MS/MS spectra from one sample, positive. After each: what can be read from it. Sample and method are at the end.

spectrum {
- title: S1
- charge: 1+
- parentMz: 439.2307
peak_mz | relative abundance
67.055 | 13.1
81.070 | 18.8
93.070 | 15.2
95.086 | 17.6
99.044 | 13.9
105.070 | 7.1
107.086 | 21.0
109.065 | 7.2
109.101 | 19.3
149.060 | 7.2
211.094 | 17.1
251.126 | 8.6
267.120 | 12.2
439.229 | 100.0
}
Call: Fragments with one fitting formula: 109.101 C8H13+, 109.065 C7H9O+, 107.086 C8H11+, 105.070 C8H9+, 99.044 C5H7O2+, 95.086 C7H11+, 93.070 C7H9+, 81.070 C6H9+, 67.055 C5H7+. Retention 4.9 min.

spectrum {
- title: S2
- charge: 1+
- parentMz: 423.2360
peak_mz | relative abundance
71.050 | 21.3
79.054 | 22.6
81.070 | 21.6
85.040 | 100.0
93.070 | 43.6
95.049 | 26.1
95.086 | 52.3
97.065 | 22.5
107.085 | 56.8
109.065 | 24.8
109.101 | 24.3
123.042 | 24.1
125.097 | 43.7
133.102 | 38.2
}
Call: Fragments with one fitting formula: 133.102 C10H13+, 125.097 C8H13O+, 109.101 C8H13+, 109.065 C7H9O+, 107.085 C8H11+, 97.065 C6H9O+, 95.086 C7H11+, 95.049 C6H7O+, 93.070 C7H9+, 85.040 C3H5N2O+, 81.070 C6H9+, 79.054 C6H7+, 71.050 C4H7O+. Retention 5.0 min.

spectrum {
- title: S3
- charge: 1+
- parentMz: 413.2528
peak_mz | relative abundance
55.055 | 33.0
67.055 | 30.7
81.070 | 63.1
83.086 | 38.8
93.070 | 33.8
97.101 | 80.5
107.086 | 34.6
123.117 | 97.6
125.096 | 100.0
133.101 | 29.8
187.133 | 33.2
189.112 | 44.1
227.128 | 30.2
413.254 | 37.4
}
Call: Ion formula probably C22H37O7+. Confidence 0.56. Retention 5.0 min.
Assigned peaks: 55.055 C4H7+; 67.055 C5H7+; 81.070 C6H9+; 83.086 C6H11+; 93.070 C7H9+; 97.101 C7H13+; 107.086 C8H11+; 123.117 C9H15+; 125.096 C8H13O+; 133.101 C10H13+; 187.133 C10H19O3+; 189.112 C9H17O4+; 227.128 C12H19O4+; 413.254 precursor

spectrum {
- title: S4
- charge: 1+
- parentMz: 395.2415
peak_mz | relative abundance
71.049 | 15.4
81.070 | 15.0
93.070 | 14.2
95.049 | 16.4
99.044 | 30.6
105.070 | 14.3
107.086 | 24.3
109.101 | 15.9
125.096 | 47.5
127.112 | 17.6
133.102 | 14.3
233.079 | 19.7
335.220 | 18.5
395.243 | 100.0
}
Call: Neutral losses: C2H4O2 to 335.220. Fragments with one fitting formula: 133.102 C10H13+, 127.112 C8H15O+, 125.096 C8H13O+, 109.101 C8H13+, 107.086 C8H11+, 105.070 C8H9+, 99.044 C5H7O2+, 95.049 C6H7O+, 93.070 C7H9+, 81.070 C6H9+, 71.049 C4H7O+. Formula candidates: C22H35O6+ (89% of fragment height). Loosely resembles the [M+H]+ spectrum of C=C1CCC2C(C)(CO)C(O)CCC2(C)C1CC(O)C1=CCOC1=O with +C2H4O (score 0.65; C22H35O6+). Retention 5.0 min.

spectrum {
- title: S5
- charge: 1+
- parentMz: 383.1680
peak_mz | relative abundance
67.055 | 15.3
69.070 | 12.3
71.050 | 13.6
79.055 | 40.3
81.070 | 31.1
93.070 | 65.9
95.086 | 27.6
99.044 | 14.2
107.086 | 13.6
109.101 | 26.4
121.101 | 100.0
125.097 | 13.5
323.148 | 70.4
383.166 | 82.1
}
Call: Neutral losses: C2H4O2 to 323.148. Fragments with one fitting formula: 125.097 C8H13O+, 121.101 C9H13+, 109.101 C8H13+, 107.086 C8H11+, 99.044 C5H7O2+, 95.086 C7H11+, 93.070 C7H9+, 81.070 C6H9+, 79.055 C6H7+, 71.050 C4H7O+, 69.070 C5H9+, 67.055 C5H7+. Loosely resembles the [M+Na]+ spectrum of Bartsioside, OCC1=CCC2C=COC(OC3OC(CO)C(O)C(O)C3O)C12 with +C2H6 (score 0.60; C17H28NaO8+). Retention 4.9 min.

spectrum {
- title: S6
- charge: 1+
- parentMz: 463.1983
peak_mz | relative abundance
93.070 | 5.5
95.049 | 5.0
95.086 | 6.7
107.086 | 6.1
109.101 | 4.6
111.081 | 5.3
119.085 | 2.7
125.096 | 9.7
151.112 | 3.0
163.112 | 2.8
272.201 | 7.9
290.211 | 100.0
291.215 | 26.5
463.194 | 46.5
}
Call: Fragments with one fitting formula: 125.096 C8H13O+, 111.081 C7H11O+, 107.086 C8H11+, 95.086 C7H11+, 93.070 C7H9+. Retention 5.0 min.

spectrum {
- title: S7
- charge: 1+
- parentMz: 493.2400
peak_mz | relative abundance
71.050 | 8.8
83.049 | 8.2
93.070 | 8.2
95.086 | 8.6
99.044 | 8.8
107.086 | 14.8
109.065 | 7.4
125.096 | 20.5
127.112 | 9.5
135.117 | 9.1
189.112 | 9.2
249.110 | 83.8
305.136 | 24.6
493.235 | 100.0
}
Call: Fragments with one fitting formula: 135.117 C10H15+, 127.112 C8H15O+, 125.096 C8H13O+, 109.065 C7H9O+, 107.086 C8H11+, 99.044 C5H7O2+, 95.086 C7H11+, 93.070 C7H9+, 83.049 C5H7O+, 71.050 C4H7O+. Formula candidates: C24H38NaO9+ (100% of fragment height). Retention 5.0 min.

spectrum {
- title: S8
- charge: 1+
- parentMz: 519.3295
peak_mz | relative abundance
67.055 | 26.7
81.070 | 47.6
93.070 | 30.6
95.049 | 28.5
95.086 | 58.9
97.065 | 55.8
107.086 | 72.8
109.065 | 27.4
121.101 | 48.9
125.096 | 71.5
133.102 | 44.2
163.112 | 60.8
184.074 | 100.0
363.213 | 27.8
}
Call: Fragments with one fitting formula: 163.112 C11H15O+, 133.102 C10H13+, 125.096 C8H13O+, 121.101 C9H13+, 109.065 C7H9O+, 107.086 C8H11+, 97.065 C6H9O+, 95.086 C7H11+, 95.049 C6H7O+, 93.070 C7H9+, 81.070 C6H9+, 67.055 C5H7+. Retention 4.9 min.

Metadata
MS platform: Q Exactive
Study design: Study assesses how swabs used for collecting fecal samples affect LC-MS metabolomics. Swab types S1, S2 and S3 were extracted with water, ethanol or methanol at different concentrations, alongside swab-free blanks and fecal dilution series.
Method: C18 RP-UHPLC Q Exactive positive
Run type: blank
Study: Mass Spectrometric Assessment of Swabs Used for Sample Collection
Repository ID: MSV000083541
